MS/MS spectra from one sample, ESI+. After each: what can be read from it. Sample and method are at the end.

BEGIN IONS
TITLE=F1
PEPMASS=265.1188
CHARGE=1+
55.0551 31 C4H7+
67.0550 61 C5H7+
69.0343 33 C4H5O+
69.0704 45 C5H9+
71.0498 40 C4H7O+
79.0547 33 C6H7+ (piece *c1ccccc1)
81.0702 100 C6H9+
85.0652 37 C5H9O+
91.0547 41 C7H7+ benzyl/tropylium
93.0702 100 C7H9+ (piece *Cc1ccccc1)
95.0494 57 C6H7O+
95.0860 75 C7H11+
97.0653 36 C6H9O+
99.0446 82 C5H7O2+
107.0496 33 C7H7O+
107.0860 53 C8H11+
109.0653 49 C7H9O+
109.1016 36 C8H13+
119.0859 48 C9H11+
121.0648 34 C8H9O+ (piece *C(=O)Cc1ccccc1)
121.1016 57 C9H13+
123.0806 37 C8H11O+
135.0809 32 C9H11O+
145.1018 52 C11H13+
147.0804 56 C10H11O+
205.1221 40
207.1022 31 C12H15O3+ (CH2N2O lost)
247.1332 60
END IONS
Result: [M+H]+ of C13H16N2O4, probably Phenylacetylglutamine, NC(=O)CCC(NC(=O)Cc1ccccc1)C(=O)O. Likely class: Carboxylic acids and derivatives. This scan alone may not settle the call. Estimated probability 0.73. RT 7.9 min.
Chance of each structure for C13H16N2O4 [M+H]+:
Phenylacetylglutamine, NC(=O)CCC(NC(=O)Cc1ccccc1)C(=O)O: 73%
not listed: 27%

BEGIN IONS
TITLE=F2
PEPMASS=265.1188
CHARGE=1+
55.0550 43 C4H7+
67.0548 44 C5H7+
69.0706 42 C5H9+
71.0499 38 C4H7O+
81.0704 70 C6H9+
83.0497 31 C5H7O+
85.0654 32 C5H9O+
91.0547 41 C7H7+ benzyl/tropylium
93.0704 65 C7H9+ (piece *Cc1ccccc1)
95.0493 33 C6H7O+
95.0860 68 C7H11+
99.0444 100 C5H7O2+
105.0700 55 C8H9+
107.0860 59 C8H11+
109.0650 63 C7H9O+
111.0441 37 C6H7O2+
119.0858 73 C9H11+
121.1012 36 C9H13+
131.0858 50 C10H11+
135.0805 53 C9H11O+
145.1014 42 C11H13+
149.0966 32 C10H13O+
187.1120 39
205.1225 48
207.1022 37 C12H15O3+ (CH2N2O lost)
229.1234 34
247.1333 72
247.1692 45
END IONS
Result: [M+H]+ of C13H16N2O4, probably Phenylacetylglutamine, NC(=O)CCC(NC(=O)Cc1ccccc1)C(=O)O. Likely class: Carboxylic acids and derivatives. This scan alone may not settle the call. Estimated probability 0.75. RT 7.9 min.
Chance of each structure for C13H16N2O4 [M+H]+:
Phenylacetylglutamine, NC(=O)CCC(NC(=O)Cc1ccccc1)C(=O)O: 75%
not listed: 25%

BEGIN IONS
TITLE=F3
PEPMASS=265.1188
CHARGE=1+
69.0342 39 C4H5O+
69.0705 50 C5H9+
79.0548 64 C6H7+ (piece *c1ccccc1)
81.0703 73 C6H9+
85.0652 69 C5H9O+
93.0704 80 C7H9+ (piece *Cc1ccccc1)
95.0497 63 C6H7O+
95.0861 46 C7H11+
99.0445 100 C5H7O2+
105.0703 55 C8H9+
107.0861 42 C8H11+
109.0654 39 C7H9O+
119.0856 68 C9H11+
121.1012 39 C9H13+
123.0802 45 C8H11O+
131.0856 37 C10H11+
135.0802 56 C9H11O+
137.0967 36 C9H13O+
145.1013 54 C11H13+
147.0799 39 C10H11O+
161.0961 42 C11H13O+
163.1121 47 C11H15O+
165.0918 39 C10H13O2+
187.1120 36
201.1277 51
205.1220 55
207.1011 45 C12H15O3+ (CH2N2O lost)
247.1325 84
END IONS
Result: [M+H]+ of C13H16N2O4, probably Phenylacetylglutamine, NC(=O)CCC(NC(=O)Cc1ccccc1)C(=O)O. Likely class: Carboxylic acids and derivatives. This scan alone may not settle the call. Estimated probability 0.75. RT 7.9 min.
Chance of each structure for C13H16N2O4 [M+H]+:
Phenylacetylglutamine, NC(=O)CCC(NC(=O)Cc1ccccc1)C(=O)O: 75%
not listed: 25%

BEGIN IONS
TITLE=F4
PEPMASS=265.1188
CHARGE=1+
55.0550 44 C4H7+
57.0707 52 C4H9+
67.0549 57 C5H7+
69.0707 42 C5H9+
79.0549 68 C6H7+ (piece *c1ccccc1)
81.0705 44 C6H9+
85.0655 48 C5H9O+
91.0547 52 C7H7+ benzyl/tropylium
93.0704 98 C7H9+ (piece *Cc1ccccc1)
95.0497 51 C6H7O+
95.0860 59 C7H11+
99.0447 100 C5H7O2+
105.0699 37 C8H9+
107.0858 58 C8H11+
109.0649 54 C7H9O+
109.1014 41 C8H13+
117.0700 35 C9H9+
119.0857 44 C9H11+
121.0655 45 C8H9O+ (piece *C(=O)Cc1ccccc1)
121.1016 74 C9H13+
123.0808 42 C8H11O+
135.0808 63 C9H11O+
145.1016 49 C11H13+
161.0962 35 C11H13O+
165.0910 36 C10H13O2+
205.1237 71
247.1332 85
247.1700 36
END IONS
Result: [M+H]+ of C13H16N2O4, probably Phenylacetylglutamine, NC(=O)CCC(NC(=O)Cc1ccccc1)C(=O)O. Likely class: Carboxylic acids and derivatives. This scan alone may not settle the call. Estimated probability 0.73. RT 7.9 min.
Chance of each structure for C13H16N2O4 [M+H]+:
Phenylacetylglutamine, NC(=O)CCC(NC(=O)Cc1ccccc1)C(=O)O: 73%
not listed: 27%

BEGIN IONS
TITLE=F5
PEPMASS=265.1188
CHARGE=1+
55.0549 30 C4H7+
67.0549 33 C5H7+
69.0704 36 C5H9+
71.0497 46 C4H7O+
79.0549 33 C6H7+ (piece *c1ccccc1)
81.0703 71 C6H9+
91.0545 48 C7H7+ benzyl/tropylium
93.0703 100 C7H9+ (piece *Cc1ccccc1)
95.0496 39 C6H7O+
95.0860 56 C7H11+
99.0446 82 C5H7O2+
105.0701 37 C8H9+
107.0861 79 C8H11+
109.0652 45 C7H9O+
109.1012 39 C8H13+
119.0859 32 C9H11+
121.1014 55 C9H13+
123.0805 38 C8H11O+
131.0857 39 C10H11+
133.1014 36 C10H13+
137.0961 42 C9H13O+
145.1013 33 C11H13+
149.0959 37 C10H13O+
187.1118 42
205.0841 36
205.1223 62
207.1022 32 C12H15O3+ (CH2N2O lost)
247.1323 64
END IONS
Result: [M+H]+ of C13H16N2O4, probably Phenylacetylglutamine, NC(=O)CCC(NC(=O)Cc1ccccc1)C(=O)O. Likely class: Carboxylic acids and derivatives. This scan alone may not settle the call. Estimated probability 0.73. RT 7.8 min.
Chance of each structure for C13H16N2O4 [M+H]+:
Phenylacetylglutamine, NC(=O)CCC(NC(=O)Cc1ccccc1)C(=O)O: 73%
(2-phenylacetyl) (2S)-2,5-diamino-5-oxopentanoate, NC(=O)CCC(N)C(=O)OC(=O)Cc1ccccc1: 3%
not listed: 24%

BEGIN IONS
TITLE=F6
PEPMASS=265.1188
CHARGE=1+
55.0552 32 C4H7+
57.0707 37 C4H9+
67.0548 36 C5H7+
71.0499 30 C4H7O+
79.0549 29 C6H7+ (piece *c1ccccc1)
81.0705 63 C6H9+
85.0655 30 C5H9O+
91.0549 34 C7H7+ benzyl/tropylium
93.0703 100 C7H9+ (piece *Cc1ccccc1)
95.0495 55 C6H7O+
95.0861 74 C7H11+
97.0655 40 C6H9O+
99.0446 69 C5H7O2+
105.0704 46 C8H9+
107.0857 54 C8H11+
109.0651 56 C7H9O+
109.1018 30 C8H13+
119.0858 47 C9H11+
121.1014 47 C9H13+
123.0808 39 C8H11O+
135.0806 49 C9H11O+
135.1171 33 C10H15+
137.0959 40 C9H13O+
149.0960 37 C10H13O+
159.1175 40 C12H15+
187.1127 34
205.1225 42
247.1321 84
END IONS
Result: [M+H]+ of C13H16N2O4, probably Phenylacetylglutamine, NC(=O)CCC(NC(=O)Cc1ccccc1)C(=O)O. Likely class: Carboxylic acids and derivatives. This scan alone may not settle the call. Estimated probability 0.75. RT 7.9 min.
Chance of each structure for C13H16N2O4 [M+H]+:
Phenylacetylglutamine, NC(=O)CCC(NC(=O)Cc1ccccc1)C(=O)O: 75%
not listed: 25%

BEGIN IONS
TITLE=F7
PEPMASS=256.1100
55.0551 56 C4H7+
57.0707 100 C4H9+
69.0703 59 C5H9+
70.0737 40
70.1005 88
70.1044 86
74.0604 50 C3H8NO+
83.0862 71 C6H11+
102.0918 48 C5H12NO+
239.1475 45
END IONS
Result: C13H19ClNO2+; most likely C13H18ClNO2 as [M+H]+. No structure assigned. This scan alone may not settle the call. Estimated probability 0.76. RT 7.8 min.

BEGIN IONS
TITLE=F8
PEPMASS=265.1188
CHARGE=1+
55.0550 45 C4H7+
67.0550 52 C5H7+
69.0704 46 C5H9+
71.0497 46 C4H7O+
79.0547 39 C6H7+ (piece *c1ccccc1)
81.0704 67 C6H9+
83.0496 36 C5H7O+
85.0652 47 C5H9O+
93.0704 97 C7H9+ (piece *Cc1ccccc1)
95.0495 70 C6H7O+
95.0861 71 C7H11+
97.0653 55 C6H9O+
99.0446 100 C5H7O2+
105.0703 63 C8H9+
107.0859 62 C8H11+
109.0650 60 C7H9O+
109.1017 52 C8H13+
119.0859 56 C9H11+
121.0647 37 C8H9O+ (piece *C(=O)Cc1ccccc1)
121.1014 71 C9H13+
133.1011 39 C10H13+
135.0809 53 C9H11O+
145.1013 37 C11H13+
149.0965 37 C10H13O+
161.0965 51 C11H13O+
205.0869 42 C12H13O3+ (CH4N2O lost)
205.1218 80
247.1322 90
END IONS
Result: [M+H]+ of C13H16N2O4, probably Phenylacetylglutamine, NC(=O)CCC(NC(=O)Cc1ccccc1)C(=O)O. Likely class: Carboxylic acids and derivatives. This scan alone may not settle the call. Estimated probability 0.73. RT 7.9 min.
Chance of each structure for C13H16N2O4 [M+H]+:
Phenylacetylglutamine, NC(=O)CCC(NC(=O)Cc1ccccc1)C(=O)O: 73%
(2-phenylacetyl) (2S)-2,5-diamino-5-oxopentanoate, NC(=O)CCC(N)C(=O)OC(=O)Cc1ccccc1: 3%
not listed: 24%

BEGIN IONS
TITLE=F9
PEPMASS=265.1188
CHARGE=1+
55.0550 36 C4H7+
67.0550 41 C5H7+
69.0705 44 C5H9+
79.0549 42 C6H7+ (piece *c1ccccc1)
81.0706 59 C6H9+
85.0654 59 C5H9O+
91.0549 45 C7H7+ benzyl/tropylium
93.0705 81 C7H9+ (piece *Cc1ccccc1)
95.0495 65 C6H7O+
95.0860 49 C7H11+
97.0652 44 C6H9O+
99.0446 100 C5H7O2+
107.0859 46 C8H11+
109.0652 46 C7H9O+
119.0862 45 C9H11+
121.0652 33 C8H9O+ (piece *C(=O)Cc1ccccc1)
121.1016 41 C9H13+
123.0805 39 C8H11O+
131.0860 34 C10H11+
133.1015 33 C10H13+
135.0805 49 C9H11O+
149.0962 43 C10H13O+
151.1118 33 C10H15O+
159.1167 44 C12H15+
161.0961 35 C11H13O+
205.1223 71
247.1334 68
247.1693 51
END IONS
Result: [M+H]+ of C13H16N2O4, probably Phenylacetylglutamine, NC(=O)CCC(NC(=O)Cc1ccccc1)C(=O)O. Likely class: Carboxylic acids and derivatives. This scan alone may not settle the call. Estimated probability 0.75. RT 7.8 min.
Chance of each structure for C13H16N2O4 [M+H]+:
Phenylacetylglutamine, NC(=O)CCC(NC(=O)Cc1ccccc1)C(=O)O: 75%
not listed: 25%

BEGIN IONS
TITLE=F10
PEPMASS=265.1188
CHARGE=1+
55.0551 35 C4H7+
67.0551 43 C5H7+
71.0500 51 C4H7O+
81.0703 65 C6H9+
85.0654 54 C5H9O+
91.0549 52 C7H7+ benzyl/tropylium
93.0701 100 C7H9+ (piece *Cc1ccccc1)
95.0495 37 C6H7O+
95.0861 60 C7H11+
99.0444 61 C5H7O2+
105.0704 50 C8H9+
107.0860 57 C8H11+
109.0651 55 C7H9O+
109.1018 36 C8H13+
119.0862 66 C9H11+
121.0653 44 C8H9O+ (piece *C(=O)Cc1ccccc1)
121.1016 57 C9H13+
123.0809 32 C8H11O+
131.0858 51 C10H11+
135.0806 42 C9H11O+
135.1167 35 C10H15+
137.0962 40 C9H13O+
145.1016 34 C11H13+
147.0809 58 C10H11O+
159.1175 39 C12H15+
189.0917 49 C12H13O2+ (CH4N2O2 lost)
205.1231 55
247.1328 89
END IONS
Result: [M+H]+ of C13H16N2O4, probably Phenylacetylglutamine, NC(=O)CCC(NC(=O)Cc1ccccc1)C(=O)O. Likely class: Carboxylic acids and derivatives. This scan alone may not settle the call. Estimated probability 0.73. RT 7.9 min.
Chance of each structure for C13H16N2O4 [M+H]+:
Phenylacetylglutamine, NC(=O)CCC(NC(=O)Cc1ccccc1)C(=O)O: 73%
not listed: 27%

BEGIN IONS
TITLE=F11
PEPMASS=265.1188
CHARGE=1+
55.0551 50 C4H7+
67.0551 78 C5H7+
69.0706 51 C5H9+
71.0498 58 C4H7O+
79.0548 50 C6H7+ (piece *c1ccccc1)
81.0705 100 C6H9+
85.0654 57 C5H9O+
91.0545 44 C7H7+ benzyl/tropylium
93.0704 94 C7H9+ (piece *Cc1ccccc1)
95.0496 68 C6H7O+
95.0861 74 C7H11+
99.0446 67 C5H7O2+
105.0705 44 C8H9+
107.0860 53 C8H11+
109.0653 96 C7H9O+
119.0858 61 C9H11+
121.1016 43 C9H13+
123.0806 60 C8H11O+
133.1014 50 C10H13+
135.0807 65 C9H11O+
145.1013 62 C11H13+
159.0807 49 C11H11O+
159.1174 45 C12H15+
161.0963 49 C11H13O+
187.1124 50
205.1231 67
247.1322 84
247.1693 65
END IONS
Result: [M+H]+ of C13H16N2O4, probably Phenylacetylglutamine, NC(=O)CCC(NC(=O)Cc1ccccc1)C(=O)O. Likely class: Carboxylic acids and derivatives. This scan alone may not settle the call. Estimated probability 0.75. RT 7.9 min.
Chance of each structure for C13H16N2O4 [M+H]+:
Phenylacetylglutamine, NC(=O)CCC(NC(=O)Cc1ccccc1)C(=O)O: 75%
not listed: 25%

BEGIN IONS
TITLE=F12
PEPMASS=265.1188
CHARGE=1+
55.0549 38 C4H7+
67.0549 44 C5H7+
71.0497 53 C4H7O+
79.0549 32 C6H7+ (piece *c1ccccc1)
81.0705 50 C6H9+
85.0654 48 C5H9O+
91.0549 51 C7H7+ benzyl/tropylium
93.0703 100 C7H9+ (piece *Cc1ccccc1)
95.0499 52 C6H7O+
95.0859 61 C7H11+
97.0656 33 C6H9O+
99.0445 78 C5H7O2+
105.0701 50 C8H9+
107.0860 41 C8H11+
109.0653 51 C7H9O+
109.1014 40 C8H13+
119.0860 34 C9H11+
121.0651 36 C8H9O+ (piece *C(=O)Cc1ccccc1)
121.1017 48 C9H13+
123.0807 38 C8H11O+
133.1014 43 C10H13+
135.0807 41 C9H11O+
145.1013 36 C11H13+
147.0796 33 C10H11O+
183.1023 35 C10H15O3+ (C3H2N2O lost)
205.1228 40
247.1328 82
247.1687 32
END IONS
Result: [M+H]+ of C13H16N2O4, probably Phenylacetylglutamine, NC(=O)CCC(NC(=O)Cc1ccccc1)C(=O)O. Likely class: Carboxylic acids and derivatives. This scan alone may not settle the call. Estimated probability 0.75. RT 8.0 min.
Chance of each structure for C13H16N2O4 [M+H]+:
Phenylacetylglutamine, NC(=O)CCC(NC(=O)Cc1ccccc1)C(=O)O: 75%
not listed: 25%

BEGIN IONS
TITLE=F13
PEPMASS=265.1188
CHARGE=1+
55.0551 36 C4H7+
67.0550 41 C5H7+
69.0705 38 C5H9+
71.0498 37 C4H7O+
79.0547 39 C6H7+ (piece *c1ccccc1)
81.0705 64 C6H9+
83.0497 28 C5H7O+
85.0652 33 C5H9O+
91.0547 33 C7H7+ benzyl/tropylium
93.0706 100 C7H9+ (piece *Cc1ccccc1)
95.0492 45 C6H7O+
95.0859 47 C7H11+
99.0446 79 C5H7O2+
105.0704 51 C8H9+
107.0858 67 C8H11+
109.0648 40 C7H9O+
109.1018 32 C8H13+
119.0857 35 C9H11+
121.1015 39 C9H13+
123.0802 45 C8H11O+
135.0806 38 C9H11O+
137.0969 42 C9H13O+
145.1013 29 C11H13+
147.0803 29 C10H11O+
155.1062 32 C9H15O2+
165.0911 35 C10H13O2+
205.1232 54
247.1330 55
END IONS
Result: [M+H]+ of C13H16N2O4, probably Phenylacetylglutamine, NC(=O)CCC(NC(=O)Cc1ccccc1)C(=O)O. Likely class: Carboxylic acids and derivatives. This scan alone may not settle the call. Estimated probability 0.73. RT 7.9 min.
Chance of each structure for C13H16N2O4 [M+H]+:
Phenylacetylglutamine, NC(=O)CCC(NC(=O)Cc1ccccc1)C(=O)O: 73%
not listed: 27%

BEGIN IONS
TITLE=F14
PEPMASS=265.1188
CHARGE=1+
55.0549 43 C4H7+
67.0549 49 C5H7+
69.0706 44 C5H9+
71.0498 45 C4H7O+
79.0547 36 C6H7+ (piece *c1ccccc1)
81.0705 72 C6H9+
85.0654 59 C5H9O+
91.0548 44 C7H7+ benzyl/tropylium
93.0704 100 C7H9+ (piece *Cc1ccccc1)
95.0495 40 C6H7O+
95.0859 63 C7H11+
99.0444 70 C5H7O2+
105.0703 57 C8H9+
107.0859 56 C8H11+
109.0651 78 C7H9O+
119.0858 49 C9H11+
121.0652 48 C8H9O+ (piece *C(=O)Cc1ccccc1)
121.1013 39 C9H13+
130.0502 38 C5H8NO3+ (piece *C(CCC(N)=O)C(=O)O)
145.0651 40 C10H9O+
147.0807 54 C10H11O+
159.0805 36 C11H11O+
159.1175 40 C12H15+
161.0964 40 C11H13O+
205.1222 49
207.1020 45 C12H15O3+ (CH2N2O lost)
247.1329 97
247.1685 45
END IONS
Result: [M+H]+ of C13H16N2O4, probably Phenylacetylglutamine, NC(=O)CCC(NC(=O)Cc1ccccc1)C(=O)O. Likely class: Carboxylic acids and derivatives. This scan alone may not settle the call. Estimated probability 0.75. RT 7.8 min.
Chance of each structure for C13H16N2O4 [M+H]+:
Phenylacetylglutamine, NC(=O)CCC(NC(=O)Cc1ccccc1)C(=O)O: 75%
not listed: 25%

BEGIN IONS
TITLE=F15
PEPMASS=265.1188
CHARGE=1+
67.0550 51 C5H7+
71.0499 47 C4H7O+
79.0549 50 C6H7+ (piece *c1ccccc1)
81.0705 88 C6H9+
83.0862 42 C6H11+
85.0651 57 C5H9O+
91.0549 53 C7H7+ benzyl/tropylium
93.0703 100 C7H9+ (piece *Cc1ccccc1)
95.0498 73 C6H7O+
95.0861 56 C7H11+
99.0445 100 C5H7O2+
105.0704 51 C8H9+
107.0860 73 C8H11+
109.0650 66 C7H9O+
109.1014 40 C8H13+
119.0860 58 C9H11+
121.0652 46 C8H9O+ (piece *C(=O)Cc1ccccc1)
121.1015 57 C9H13+
123.0806 64 C8H11O+
133.1013 37 C10H13+
135.0807 48 C9H11O+
137.0963 46 C9H13O+
147.0804 43 C10H11O+
163.1122 42 C11H15O+
187.1122 50
205.1224 69
229.1218 39
247.1326 68
END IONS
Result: [M+H]+ of C13H16N2O4, probably Phenylacetylglutamine, NC(=O)CCC(NC(=O)Cc1ccccc1)C(=O)O. Likely class: Carboxylic acids and derivatives. This scan alone may not settle the call. Estimated probability 0.73. RT 7.8 min.
Chance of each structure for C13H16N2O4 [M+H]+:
Phenylacetylglutamine, NC(=O)CCC(NC(=O)Cc1ccccc1)C(=O)O: 73%
(2-phenylacetyl) (2S)-2,5-diamino-5-oxopentanoate, NC(=O)CCC(N)C(=O)OC(=O)Cc1ccccc1: 3%
not listed: 24%

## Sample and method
Acquired on: Q Exactive Plus
Sample metadata: run type: pooled QC
Dataset: Swabbing Project Massive Documents data
